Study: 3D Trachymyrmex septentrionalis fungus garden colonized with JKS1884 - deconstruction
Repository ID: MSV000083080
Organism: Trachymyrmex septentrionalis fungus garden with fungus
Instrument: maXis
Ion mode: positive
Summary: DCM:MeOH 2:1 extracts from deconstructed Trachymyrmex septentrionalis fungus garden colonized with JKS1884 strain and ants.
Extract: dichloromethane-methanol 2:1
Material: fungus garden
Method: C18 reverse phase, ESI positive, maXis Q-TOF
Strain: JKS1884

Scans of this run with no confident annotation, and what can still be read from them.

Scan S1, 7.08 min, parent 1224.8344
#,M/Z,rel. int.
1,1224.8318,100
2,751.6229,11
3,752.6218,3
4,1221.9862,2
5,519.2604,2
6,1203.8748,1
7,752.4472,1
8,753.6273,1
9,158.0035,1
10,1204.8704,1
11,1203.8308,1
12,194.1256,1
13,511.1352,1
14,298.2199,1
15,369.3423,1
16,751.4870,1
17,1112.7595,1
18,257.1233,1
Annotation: Ion formula probably C62H111N11NaO12+. (p = 0.55).
Peak formulas, by exact mass: 298.2199 C9H28N7O4+ | 369.3423 C16H42N8Na+ | 1224.8318 precursor

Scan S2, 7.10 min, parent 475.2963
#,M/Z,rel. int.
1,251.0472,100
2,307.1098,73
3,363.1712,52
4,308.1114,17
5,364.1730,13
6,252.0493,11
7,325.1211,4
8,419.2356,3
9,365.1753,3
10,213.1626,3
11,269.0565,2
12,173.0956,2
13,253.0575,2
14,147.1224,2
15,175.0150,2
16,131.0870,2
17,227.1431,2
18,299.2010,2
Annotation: Ion C28H44O4P+, likely [M+H]+ of C28H43O4P; structure open. Likely class: Organic phosphoric acids and derivatives. (p = 0.88).
Ranked candidates for C28H43O4P [M+H]+: bis(2,4-ditert-butylphenyl) hydrogen phosphate, CC(C)(C)c1ccc(OP(=O)(O)Oc2ccc(C(C)(C)C)cc2C(C)(C)C)c(C(C)(C)C)c1, p=0.30 | bis(2,6-ditert-butylphenyl) hydrogen phosphate, CC(C)(C)c1cccc(C(C)(C)C)c1OP(=O)(O)Oc1c(C(C)(C)C)cccc1C(C)(C)C, p=0.07 | CC(C)(C)CC(C)(C)c1ccc(OP(=O)(O)Oc2ccc(C(C)(C)CC(C)(C)C)cc2)cc1, p=0.04 | bis(3,5-ditert-butylphenyl) hydrogen phosphate, CC(C)(C)c1cc(OP(=O)(O)Oc2cc(C(C)(C)C)cc(C(C)(C)C)c2)cc(C(C)(C)C)c1, p=0.03 | not listed, p=0.56
Peak formulas, by exact mass: 251.0472 C12H12O4P+ | 307.1098 C16H20O4P+ | 363.1712 C20H28O4P+

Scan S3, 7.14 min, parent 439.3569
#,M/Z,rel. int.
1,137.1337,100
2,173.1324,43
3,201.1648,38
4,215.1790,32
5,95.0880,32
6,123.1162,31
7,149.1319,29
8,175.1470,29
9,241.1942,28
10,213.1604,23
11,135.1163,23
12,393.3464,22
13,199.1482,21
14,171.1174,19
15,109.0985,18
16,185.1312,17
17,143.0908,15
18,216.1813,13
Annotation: Composition C30H47O2+; not identified further.

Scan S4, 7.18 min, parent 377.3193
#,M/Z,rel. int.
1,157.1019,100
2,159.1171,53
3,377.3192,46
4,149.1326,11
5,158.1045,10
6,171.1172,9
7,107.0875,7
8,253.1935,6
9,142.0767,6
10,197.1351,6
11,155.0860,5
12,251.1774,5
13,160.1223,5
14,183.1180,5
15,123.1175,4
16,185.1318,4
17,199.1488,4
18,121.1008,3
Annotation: Ion formula probably C28H41+. (p = 0.75).
Peak formulas, by exact mass: 149.1326 C11H17+ | 155.0860 C12H11+ | 157.1019 C12H13+ | 159.1171 C12H15+ | 171.1172 C13H15+ | 183.1180 C14H15+ | 377.3192 precursor

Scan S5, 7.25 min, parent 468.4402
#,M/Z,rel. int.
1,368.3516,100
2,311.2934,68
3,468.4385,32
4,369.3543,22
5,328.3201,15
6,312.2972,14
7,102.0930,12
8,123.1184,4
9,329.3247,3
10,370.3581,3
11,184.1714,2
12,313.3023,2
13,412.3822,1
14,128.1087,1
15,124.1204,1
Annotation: [M+H]+ of C29H57NO3; a weak lead is CCCCCCCCCCCCCCCCCC(=O)OCCN1C(C)(C)CC(O)CC1(C)C or something close to it. Likely class: Fatty Acyls. (p = 0.63).
Ranked candidates for C29H57NO3 [M+H]+: CCCCCCCCCCCCCCCCCC(=O)OCCN1C(C)(C)CC(O)CC1(C)C, p=0.63 | not listed, p=0.37
Peak formulas, by exact mass: 311.2934 C20H39O2+ | 328.3201 C20H42NO2+ | 368.3516 C23H46NO2+ | 468.4385 precursor

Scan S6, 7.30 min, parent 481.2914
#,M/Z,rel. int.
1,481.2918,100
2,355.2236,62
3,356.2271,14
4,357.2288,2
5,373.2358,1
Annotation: Ion C28H42NaO5+, likely [M+Na]+ of C28H42O5; structure open. (p = 0.79).
Ranked candidates for C28H42O5 [M+Na]+: Chaxine B, CC(C)C(C)C=CC(C)C1CCC2C(=CC(=O)OC3(C)CCC(O)CC3=O)C(=O)CCC21C, p=0.30 | CC(C)C(C)C=CC(C)C1CCC2C(=CC(=O)OC3CCC(C)(O)C(=O)C3)C(=O)CCC21C, p=0.03 | not listed, p=0.67
Peak formulas, by exact mass: 355.2236 C21H32NaO3+ | 481.2918 precursor

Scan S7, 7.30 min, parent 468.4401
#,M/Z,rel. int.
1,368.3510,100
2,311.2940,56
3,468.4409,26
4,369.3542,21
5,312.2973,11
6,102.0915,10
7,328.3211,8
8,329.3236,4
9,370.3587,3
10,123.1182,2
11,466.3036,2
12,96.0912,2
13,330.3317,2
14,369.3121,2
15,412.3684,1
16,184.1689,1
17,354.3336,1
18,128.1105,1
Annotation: [M+H]+ of C29H57NO3; a weak lead is CCCCCCCCCCCCCCCCCC(=O)OCCN1C(C)(C)CC(O)CC1(C)C or something close to it. (p = 0.63).
Ranked candidates for C29H57NO3 [M+H]+: CCCCCCCCCCCCCCCCCC(=O)OCCN1C(C)(C)CC(O)CC1(C)C, p=0.63 | not listed, p=0.37
Peak formulas, by exact mass: 102.0915 C5H12NO+ | 311.2940 C20H39O2+ | 328.3211 C20H42NO2+ | 368.3510 C23H46NO2+ | 468.4409 precursor

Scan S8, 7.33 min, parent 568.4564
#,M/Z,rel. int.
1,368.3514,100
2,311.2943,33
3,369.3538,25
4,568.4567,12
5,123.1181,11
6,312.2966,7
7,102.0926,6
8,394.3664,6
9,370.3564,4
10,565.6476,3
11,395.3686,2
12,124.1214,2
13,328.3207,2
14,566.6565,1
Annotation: Ion C33H62NO6+, likely [M+H]+ of C33H61NO6; structure open. A better scan would help confirm this. (p = 0.79).
Ranked candidates for C33H61NO6 [M+H]+: CCCCCCCCCCCCCCCCCC(=O)OCCN1C(C)(C)CC(OC(=O)CCC(=O)O)CC1(C)C (in silico), p=0.15 | not listed, p=0.85
Peak formulas, by exact mass: 311.2943 C20H39O2+ | 368.3514 C23H46NO2+ | 394.3664 C25H48NO2+ | 568.4567 precursor

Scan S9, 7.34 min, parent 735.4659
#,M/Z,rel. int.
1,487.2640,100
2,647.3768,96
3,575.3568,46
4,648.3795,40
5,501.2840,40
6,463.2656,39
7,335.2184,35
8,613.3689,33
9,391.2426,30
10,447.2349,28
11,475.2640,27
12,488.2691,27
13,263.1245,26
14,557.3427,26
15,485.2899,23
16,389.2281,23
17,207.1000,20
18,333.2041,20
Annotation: Ion formula probably C39H68NaO11+. (p = 0.51).
Peak formulas, by exact mass: 207.1000 C10H16NaO3+ | 263.1245 C13H20NaO4+ | 333.2041 C18H30NaO4+ | 335.2184 C18H32NaO4+ | 391.2426 C30H31+ | 447.2349 C23H36NaO7+ | 463.2656 C24H40NaO7+ | 485.2899 C27H42NaO6+ | 501.2840 C27H42NaO7+ | 557.3427 C31H50NaO7+ | 575.3568 C31H52NaO8+ | 647.3768 C34H56NaO10+ (loss of C5H12O)

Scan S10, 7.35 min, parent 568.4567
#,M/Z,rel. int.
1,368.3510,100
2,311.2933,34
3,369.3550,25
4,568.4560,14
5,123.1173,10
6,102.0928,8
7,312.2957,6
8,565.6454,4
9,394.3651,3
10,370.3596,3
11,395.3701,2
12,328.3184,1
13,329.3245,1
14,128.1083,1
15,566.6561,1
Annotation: Ion C33H62NO6+, likely [M+H]+ of C33H61NO6; structure open. (p = 0.88).
Ranked candidates for C33H61NO6 [M+H]+: CCCCCCCCCCCCCCCCCC(=O)OCCN1C(C)(C)CC(OC(=O)CCC(=O)O)CC1(C)C (in silico), p=0.22 | not listed, p=0.78
Peak formulas, by exact mass: 123.1173 C9H15+ | 311.2933 C20H39O2+ | 368.3510 C23H46NO2+ | 568.4560 precursor

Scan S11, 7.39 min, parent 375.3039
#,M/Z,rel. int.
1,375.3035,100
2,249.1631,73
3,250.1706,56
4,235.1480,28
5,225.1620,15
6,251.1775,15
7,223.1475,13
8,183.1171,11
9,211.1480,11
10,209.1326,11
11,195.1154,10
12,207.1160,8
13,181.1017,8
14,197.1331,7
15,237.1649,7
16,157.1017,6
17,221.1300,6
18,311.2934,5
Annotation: Ion formula probably C28H39+. May be an in-source fragment. (p = 0.64).
Peak formulas, by exact mass: 157.1017 C12H13+ | 181.1017 C14H13+ | 183.1171 C14H15+ | 197.1331 C15H17+ | 207.1160 C16H15+ | 209.1326 C16H17+ | 211.1480 C16H19+ | 223.1475 C17H19+ | 235.1480 C18H19+ | 237.1649 C18H21+ | 249.1631 C19H21+ | 250.1706 C19H22+• | 375.3035 precursor

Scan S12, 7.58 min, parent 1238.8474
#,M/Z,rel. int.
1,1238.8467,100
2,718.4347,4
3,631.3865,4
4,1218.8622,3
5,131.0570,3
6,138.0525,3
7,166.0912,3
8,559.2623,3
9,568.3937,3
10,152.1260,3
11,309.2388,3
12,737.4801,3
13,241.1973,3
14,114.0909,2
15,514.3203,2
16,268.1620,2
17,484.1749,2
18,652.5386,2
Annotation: Ion formula probably C63H113N11NaO12+. Likely class: Peptidomimetics. (p = 0.56).
Ranked candidates for C63H113N11O12 [M+Na]+: Alisporivir, CC=CCC(C)C(O)C1C(=O)NC(CC)C(=O)N(C)C(C)C(=O)N(CC)C(C(C)C)C(=O)NC(C(C)C)C(=O)N(C)C(CC(C)C)C(=O)NC(C)C(=O)NC(C)C(=O)N(C)C(CC(C)C)C(=O)N(C)C(CC(C)C)C(=O)N(C)C(C(C)C)C(=O)N1C, p=0.25 | not listed, p=0.75
Peak formulas, by exact mass: 114.0909 C6H12NO+ | 1238.8467 precursor

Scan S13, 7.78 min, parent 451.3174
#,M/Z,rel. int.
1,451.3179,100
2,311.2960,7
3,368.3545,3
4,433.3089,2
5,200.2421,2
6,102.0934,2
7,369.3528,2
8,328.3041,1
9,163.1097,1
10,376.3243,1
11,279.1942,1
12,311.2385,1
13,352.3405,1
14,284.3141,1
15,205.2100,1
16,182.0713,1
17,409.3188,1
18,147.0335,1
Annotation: Ion formula probably C28H44NaO3+. Another ion of the same compound would help confirm this.

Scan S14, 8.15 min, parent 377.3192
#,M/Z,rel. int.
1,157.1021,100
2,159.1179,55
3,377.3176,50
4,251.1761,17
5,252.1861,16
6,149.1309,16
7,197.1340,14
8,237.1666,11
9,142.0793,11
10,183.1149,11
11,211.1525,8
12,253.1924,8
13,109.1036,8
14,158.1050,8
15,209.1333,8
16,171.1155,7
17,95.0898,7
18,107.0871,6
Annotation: Ion formula probably C28H41+. A better scan would help confirm this. (p = 0.90).
Peak formulas, by exact mass: 157.1021 C12H13+ | 159.1179 C12H15+ | 209.1333 C16H17+ | 377.3176 precursor

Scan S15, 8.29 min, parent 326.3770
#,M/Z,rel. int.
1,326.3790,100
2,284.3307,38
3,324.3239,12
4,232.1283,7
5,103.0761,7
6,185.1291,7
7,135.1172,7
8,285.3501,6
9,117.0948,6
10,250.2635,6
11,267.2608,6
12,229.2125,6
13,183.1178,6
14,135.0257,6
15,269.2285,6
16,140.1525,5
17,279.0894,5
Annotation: Ion formula probably C22H48N+.
